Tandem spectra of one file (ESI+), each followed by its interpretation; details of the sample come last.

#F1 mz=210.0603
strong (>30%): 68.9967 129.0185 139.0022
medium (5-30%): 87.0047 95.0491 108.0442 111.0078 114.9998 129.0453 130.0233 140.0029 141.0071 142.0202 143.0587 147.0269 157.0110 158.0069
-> [M+NH4]+ of C6H8O7; best candidate, uncertain: Citric acid, O=C(O)CC(O)(CC(=O)O)C(=O)O. The call may need more than this one scan. Confidence 0.57. tR 2.3 min.
Ranked candidates for C6H8O7 [M+NH4]+: Citric acid, O=C(O)CC(O)(CC(=O)O)C(=O)O, p=0.57; something else, p=0.43
Peak formulas, by exact mass: 129.0185 C5H5O4+ (loss of CH7NO3); 111.0078 C5H3O3+ (loss of CH9NO4); 68.9967 C3HO2+ (loss of C3H11NO5)

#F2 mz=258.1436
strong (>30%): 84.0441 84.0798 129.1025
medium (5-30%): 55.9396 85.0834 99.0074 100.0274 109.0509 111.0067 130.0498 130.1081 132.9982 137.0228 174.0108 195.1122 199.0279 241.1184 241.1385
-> Best ion formula, uncertain: C11H20N3O4+. Confidence 0.60. tR 2.4 min.
Peak formulas, by exact mass: 241.1184 C11H17N2O4+ (loss of NH3); 195.1122 C10H15N2O2+ (loss of CH5NO2); 137.0228 C7H5O3+ (loss of C4H15N3O); 130.0498 C5H8NO3+ (loss of C6H12N2O); 129.1025 C6H13N2O+ (loss of C5H7NO3); 99.0074 C4H3O3+ (loss of C7H17N3O); 84.0441 C4H6NO+ (loss of C7H14N2O3)

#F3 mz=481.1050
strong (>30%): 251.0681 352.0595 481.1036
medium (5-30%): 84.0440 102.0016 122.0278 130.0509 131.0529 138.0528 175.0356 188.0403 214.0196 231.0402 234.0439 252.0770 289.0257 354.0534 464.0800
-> Mass differences fit NH3 to 464.0800. Fragments with one fitting formula: 84.0440 C4H6NO+. Possible markers: 84.0440 (glutamate or glutamine fragment). tR 2.5 min.

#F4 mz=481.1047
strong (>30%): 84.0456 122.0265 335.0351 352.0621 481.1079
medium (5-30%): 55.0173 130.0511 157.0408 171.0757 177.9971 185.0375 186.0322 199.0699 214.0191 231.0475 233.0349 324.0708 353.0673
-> Fragments with one fitting formula: 171.0757 C7H11N2O3+, 55.0173 C3H3O+. tR 2.5 min.

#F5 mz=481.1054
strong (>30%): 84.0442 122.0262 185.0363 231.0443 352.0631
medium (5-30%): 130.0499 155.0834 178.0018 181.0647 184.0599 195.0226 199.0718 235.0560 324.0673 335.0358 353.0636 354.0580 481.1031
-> Mass differences fit C5H7NO3 to 352.0631. Fragments with one fitting formula: 130.0499 C5H8NO3+, 84.0442 C4H6NO+. Possible markers: 84.0442 (glutamate or glutamine fragment). tR 2.5 min.

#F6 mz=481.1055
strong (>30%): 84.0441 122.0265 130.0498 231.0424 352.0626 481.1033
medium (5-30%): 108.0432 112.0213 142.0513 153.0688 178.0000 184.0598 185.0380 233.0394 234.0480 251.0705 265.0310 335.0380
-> Fragments with one fitting formula: 130.0498 C5H8NO3+, 84.0441 C4H6NO+. Possible markers: 84.0441 (glutamate or glutamine fragment). tR 2.5 min.

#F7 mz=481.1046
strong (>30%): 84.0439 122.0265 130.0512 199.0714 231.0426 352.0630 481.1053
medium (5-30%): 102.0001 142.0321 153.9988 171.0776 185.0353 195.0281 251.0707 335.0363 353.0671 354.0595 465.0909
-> Mass differences fit C5H7NO3 to 352.0630. Fragments with one fitting formula: 84.0439 C4H6NO+. Possible markers: 84.0439 (glutamate or glutamine fragment). tR 2.6 min.

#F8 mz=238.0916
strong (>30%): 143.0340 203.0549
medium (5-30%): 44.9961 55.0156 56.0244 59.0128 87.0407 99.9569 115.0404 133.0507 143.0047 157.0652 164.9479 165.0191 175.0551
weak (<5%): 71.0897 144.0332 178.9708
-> Ion C8H16NO7+, likely [M+NH4]+ of C8H12O7; structure open. This scan alone may not settle the call. Confidence 0.93. tR 2.7 min.
Peak formulas, by exact mass: 203.0549 C8H11O6+ (loss of H2O + NH3); 143.0340 C6H7O4+ (loss of C2H9NO3); 59.0128 C2H3O2+ (loss of C6H13NO5)

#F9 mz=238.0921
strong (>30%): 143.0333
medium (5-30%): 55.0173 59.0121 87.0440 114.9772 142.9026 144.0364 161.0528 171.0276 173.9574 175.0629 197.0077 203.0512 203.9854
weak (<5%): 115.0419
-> Ion C8H16NO7+, likely [M+NH4]+ of C8H12O7; structure open. This scan alone may not settle the call. Confidence 0.92. tR 2.7 min.
Peak formulas, by exact mass: 143.0333 C6H7O4+ (loss of C2H9NO3); 87.0440 C4H7O2+ (loss of C4H9NO5); 59.0121 C2H3O2+ (loss of C6H13NO5); 55.0173 C3H3O+ (loss of C5H13NO6)

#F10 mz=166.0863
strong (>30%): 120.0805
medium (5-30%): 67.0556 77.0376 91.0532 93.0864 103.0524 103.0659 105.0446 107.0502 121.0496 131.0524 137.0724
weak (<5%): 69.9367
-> [M+H]+ of C9H11NO2, probably Phenylalanine, NC(Cc1ccccc1)C(=O)O. This scan alone may not settle the call. Confidence 0.74. tR 2.8 min.
Ranked candidates for C9H11NO2 [M+H]+: Phenylalanine, NC(Cc1ccccc1)C(=O)O, p=0.74; 2-amino-2-cyclohepta-2,4,6-trien-1-ylacetic acid, NC(C(=O)O)C1C=CC=CC=C1, p=0.06; something else, p=0.20
Peak formulas, by exact mass: 120.0805 C8H10N+ phenylalanine immonium; 77.0376 C6H5+ phenyl

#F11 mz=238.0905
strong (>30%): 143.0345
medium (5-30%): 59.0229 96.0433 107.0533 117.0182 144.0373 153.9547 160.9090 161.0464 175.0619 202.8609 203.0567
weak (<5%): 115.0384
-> Ion C8H16NO7+, likely [M+NH4]+ of C8H12O7; structure open. This scan alone may not settle the call. Confidence 0.90. tR 2.8 min.
Peak formulas, by exact mass: 143.0345 C6H7O4+ (loss of C2H9NO3); 117.0182 C4H5O4+ (loss of C4H11NO3); 115.0384 C5H7O3+ (loss of C3H9NO4)

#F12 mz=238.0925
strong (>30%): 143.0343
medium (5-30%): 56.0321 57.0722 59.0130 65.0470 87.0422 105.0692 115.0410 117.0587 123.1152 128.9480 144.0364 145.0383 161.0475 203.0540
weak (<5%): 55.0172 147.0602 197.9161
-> Ion C8H16NO7+, likely [M+NH4]+ of C8H12O7; structure open. This scan alone may not settle the call. Confidence 0.77. tR 2.8 min.
Peak formulas, by exact mass: 143.0343 C6H7O4+ (loss of C2H9NO3); 59.0130 C2H3O2+ (loss of C6H13NO5); 55.0172 C3H3O+ (loss of C5H13NO6)

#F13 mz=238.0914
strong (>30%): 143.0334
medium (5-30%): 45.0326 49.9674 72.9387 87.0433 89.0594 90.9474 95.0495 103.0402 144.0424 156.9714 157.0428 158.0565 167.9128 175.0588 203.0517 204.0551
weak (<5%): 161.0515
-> Best ion formula, uncertain: C8H16NO7+. Confidence 0.71. tR 2.8 min.
Peak formulas, by exact mass: 143.0334 C6H7O4+ (loss of C2H9NO3); 95.0495 C6H7O+ (loss of C2H9NO6); 89.0594 C4H9O2+ (loss of C4H7NO5); 87.0433 C4H7O2+ (loss of C4H9NO5); 45.0326 C2H5O+ (loss of C6H11NO6)

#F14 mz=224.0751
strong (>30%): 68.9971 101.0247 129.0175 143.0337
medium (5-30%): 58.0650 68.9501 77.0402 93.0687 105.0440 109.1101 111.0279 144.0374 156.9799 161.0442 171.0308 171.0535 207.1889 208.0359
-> Ion C7H14NO7+, likely [M+NH4]+ of C7H10O7; structure open. This scan alone may not settle the call. Confidence 0.91. tR 2.8 min.
Ranked candidates for C7H10O7 [M+NH4]+: 3-Hydroxy-3-(methoxycarbonyl)pentanedioic acid, COC(=O)C(O)(CC(=O)O)CC(=O)O, p=0.11; 2-hydroxy-2-(2-methoxy-2-oxoethyl)butanedioic acid, COC(=O)CC(O)(CC(=O)O)C(=O)O, p=0.07; something else, p=0.82
Peak formulas, by exact mass: 161.0442 C6H9O5+ (loss of CH5NO2); 143.0337 C6H7O4+ (loss of CH7NO3); 129.0175 C5H5O4+ (loss of C2H9NO3); 111.0279 C2H7O5+ (loss of C5H7NO2); 68.9971 C3HO2+ (loss of C4H13NO5)

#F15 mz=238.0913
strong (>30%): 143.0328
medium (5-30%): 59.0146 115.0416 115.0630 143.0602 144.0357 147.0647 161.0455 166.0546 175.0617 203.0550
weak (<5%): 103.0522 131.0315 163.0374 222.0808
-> The ion is C8H16NO7+. This scan alone may not settle the call. tR 2.8 min.

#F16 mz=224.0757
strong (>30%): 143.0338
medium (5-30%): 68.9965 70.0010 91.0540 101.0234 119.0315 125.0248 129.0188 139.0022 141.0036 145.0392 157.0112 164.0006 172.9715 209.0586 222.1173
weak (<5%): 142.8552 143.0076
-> Ion C7H14NO7+, likely [M+NH4]+ of C7H10O7; structure open. This scan alone may not settle the call. Confidence 0.93. tR 2.8 min.
Ranked candidates for C7H10O7 [M+NH4]+: 3-Hydroxy-3-(methoxycarbonyl)pentanedioic acid, COC(=O)C(O)(CC(=O)O)CC(=O)O, p=0.24; 2-hydroxy-2-(2-methoxy-2-oxoethyl)butanedioic acid, COC(=O)CC(O)(CC(=O)O)C(=O)O, p=0.07; something else, p=0.69
Peak formulas, by exact mass: 143.0338 C6H7O4+ (loss of CH7NO3); 141.0036 C2H5O7+ (loss of C5H9N); 129.0188 C5H5O4+ (loss of C2H9NO3); 101.0234 C4H5O3+ (loss of C3H9NO4); 68.9965 C3HO2+ (loss of C4H13NO5)

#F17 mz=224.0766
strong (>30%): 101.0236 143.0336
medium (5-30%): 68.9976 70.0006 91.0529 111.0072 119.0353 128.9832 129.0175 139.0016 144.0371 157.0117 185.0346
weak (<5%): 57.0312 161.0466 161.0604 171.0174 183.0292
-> Ion C7H14NO7+, likely [M+NH4]+ of C7H10O7; structure open. Likely class: Carboxylic acids and derivatives. This scan alone may not settle the call. Confidence 0.90. tR 2.8 min.
Ranked candidates for C7H10O7 [M+NH4]+: 3-Hydroxy-3-(methoxycarbonyl)pentanedioic acid, COC(=O)C(O)(CC(=O)O)CC(=O)O, p=0.22; 2-hydroxy-2-(2-methoxy-2-oxoethyl)butanedioic acid, COC(=O)CC(O)(CC(=O)O)C(=O)O, p=0.06; something else, p=0.72
Peak formulas, by exact mass: 143.0336 C6H7O4+ (loss of CH7NO3); 129.0175 C5H5O4+ (loss of C2H9NO3); 111.0072 C5H3O3+ (loss of C2H11NO4); 101.0236 C4H5O3+ (loss of C3H9NO4); 68.9976 C3HO2+ (loss of C4H13NO5)

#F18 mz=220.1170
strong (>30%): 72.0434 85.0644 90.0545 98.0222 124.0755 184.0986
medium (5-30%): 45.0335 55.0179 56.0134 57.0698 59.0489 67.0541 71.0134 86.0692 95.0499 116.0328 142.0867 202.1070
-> [M+H]+ of C9H17NO5, probably pantothenic acid, CC(C)(CO)C(O)C(=O)NCCC(=O)O. Confidence 0.82. tR 3.3 min.
Ranked candidates for C9H17NO5 [M+H]+: pantothenic acid, CC(C)(CO)C(O)C(=O)NCCC(=O)O, p=0.82; something else, p=0.18
Peak formulas, by exact mass: 202.1070 C9H16NO4+ (loss of H2O); 142.0867 C7H12NO2+ (loss of C2H6O3); 124.0755 C7H10NO+ (loss of C2H8O4); 95.0499 C6H7O+ (loss of C3H11NO4); 90.0545 C3H8NO2+ (loss of C6H10O3); 85.0644 C5H9O+ (loss of C4H9NO4); 71.0134 C3H3O2+ (loss of C6H15NO3); 67.0541 C5H7+ (loss of C4H11NO5); 59.0489 C3H7O+ (loss of C6H11NO4); 57.0698 C4H9+ (loss of C5H9NO5); 56.0134 C2H2NO+ (loss of C7H16O4); 55.0179 C3H3O+ (loss of C6H15NO4); 45.0335 C2H5O+ (loss of C7H13NO4)

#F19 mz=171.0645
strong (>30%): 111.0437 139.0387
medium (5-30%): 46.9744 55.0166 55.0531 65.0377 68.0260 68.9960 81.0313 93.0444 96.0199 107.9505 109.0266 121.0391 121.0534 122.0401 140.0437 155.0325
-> Ion C8H11O4+, likely [M+H]+ of C8H10O4; structure open. This scan alone may not settle the call. Confidence 0.86. tR 3.3 min.
Peak formulas, by exact mass: 139.0387 C7H7O3+ (loss of CH4O); 111.0437 C6H7O2+ (loss of C2H4O2); 96.0199 C5H4O2+•; 65.0377 C5H5+ (loss of C3H6O4)

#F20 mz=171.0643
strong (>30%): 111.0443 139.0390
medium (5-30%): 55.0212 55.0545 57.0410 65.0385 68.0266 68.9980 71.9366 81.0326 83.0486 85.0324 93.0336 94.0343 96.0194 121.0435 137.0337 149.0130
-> Ion C8H11O4+, likely [M+H]+ of C8H10O4; structure open. This scan alone may not settle the call. Confidence 0.86. tR 3.4 min.
Peak formulas, by exact mass: 139.0390 C7H7O3+ (loss of CH4O); 111.0443 C6H7O2+ (loss of C2H4O2); 93.0336 C6H5O+ (loss of C2H6O3); 83.0486 C5H7O+ (loss of C3H4O3); 81.0326 C5H5O+ (loss of C3H6O3); 68.9980 C3HO2+ (loss of C5H10O2); 65.0385 C5H5+ (loss of C3H6O4); 55.0545 C4H7+ (loss of C4H4O4)

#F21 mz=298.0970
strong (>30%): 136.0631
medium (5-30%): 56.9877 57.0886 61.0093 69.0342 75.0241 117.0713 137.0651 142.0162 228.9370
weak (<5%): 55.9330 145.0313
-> [M+H]+ of C11H15N5O3S; best candidate, uncertain: 5'-methylthioadenosine, CSCC1OC(n2cnc3c(N)ncnc32)C(O)C1O. This scan alone may not settle the call. Confidence 0.67. tR 3.7 min.
Ranked candidates for C11H15N5O3S [M+H]+: 5'-methylthioadenosine, CSCC1OC(n2cnc3c(N)ncnc32)C(O)C1O, p=0.67; something else, p=0.33
Peak formulas, by exact mass: 145.0313 C6H9O2S+ (loss of C5H7N5O); 136.0631 C7H8N2O+•; 69.0342 C4H5O+

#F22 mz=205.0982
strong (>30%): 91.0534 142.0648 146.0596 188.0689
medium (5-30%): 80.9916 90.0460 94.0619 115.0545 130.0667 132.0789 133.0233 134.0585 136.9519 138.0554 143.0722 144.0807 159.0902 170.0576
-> Mass differences fit C2H5NO2 to 130.0667. Fragments with one fitting formula: 144.0807 C10H10N+, 142.0648 C10H8N+, 138.0554 C7H8NO2+, 115.0545 C9H7+. tR 3.7 min.

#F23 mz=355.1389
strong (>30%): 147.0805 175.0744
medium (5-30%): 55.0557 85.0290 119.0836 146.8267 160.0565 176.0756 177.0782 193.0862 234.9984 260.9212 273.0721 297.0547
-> Mass differences fit C6H10O5 to 193.0862. Fragments with one fitting formula: 85.0290 C4H5O2+. Candidate ion formulas, none certain: C18H19N4O4+ (54% of fragment height). tR 4.2 min.

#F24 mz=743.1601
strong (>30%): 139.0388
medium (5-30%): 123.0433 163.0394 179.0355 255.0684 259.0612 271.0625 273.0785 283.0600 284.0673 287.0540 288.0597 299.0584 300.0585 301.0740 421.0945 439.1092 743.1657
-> Best ion formula, uncertain: C35H35O16S+. This scan alone may not settle the call. Confidence 0.76. tR 4.3 min.
Peak formulas, by exact mass: 743.1657 precursor; 439.1092 C16H23O14+; 421.0945 C20H21O8S+; 301.0740 C13H17O6S+; 299.0584 C13H15O6S+; 287.0540 C15H11O6+; 283.0600 C16H11O5+; 273.0785 C12H17O5S+; 271.0625 C12H15O5S+; 259.0612 C14H11O5+; 255.0684 C12H15O4S+; 163.0394 C9H7O3+; 139.0388 C7H7O3+; 123.0433 C7H7O2+

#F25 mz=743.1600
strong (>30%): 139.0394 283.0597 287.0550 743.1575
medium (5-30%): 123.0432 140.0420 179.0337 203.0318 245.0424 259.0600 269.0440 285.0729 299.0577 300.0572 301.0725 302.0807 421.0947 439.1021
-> Best ion formula, uncertain: C35H35O16S+. This scan alone may not settle the call. Confidence 0.76. tR 4.3 min.
Peak formulas, by exact mass: 743.1575 precursor; 439.1021 C23H19O9+; 421.0947 C20H21O8S+; 299.0577 C13H15O6S+; 287.0550 C15H11O6+; 285.0729 C20H13S+; 283.0597 C16H11O5+; 269.0440 C15H9O5+; 259.0600 C14H11O5+; 245.0424 C17H9S+; 179.0337 C9H7O4+; 139.0394 C7H7O3+; 123.0432 C7H7O2+

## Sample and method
Source: Nepenthes x ventrata
Instrument: Bruker Daltonics maXis series
Study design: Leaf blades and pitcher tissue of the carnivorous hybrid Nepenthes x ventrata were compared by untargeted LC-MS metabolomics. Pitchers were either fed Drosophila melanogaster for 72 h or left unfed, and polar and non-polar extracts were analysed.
Material: pitcher tissue
Method: concentrated injection, positive mode
Treatment: untreated (no prey)
Time: 72 h
Extract: polar (methanol buffer)
Data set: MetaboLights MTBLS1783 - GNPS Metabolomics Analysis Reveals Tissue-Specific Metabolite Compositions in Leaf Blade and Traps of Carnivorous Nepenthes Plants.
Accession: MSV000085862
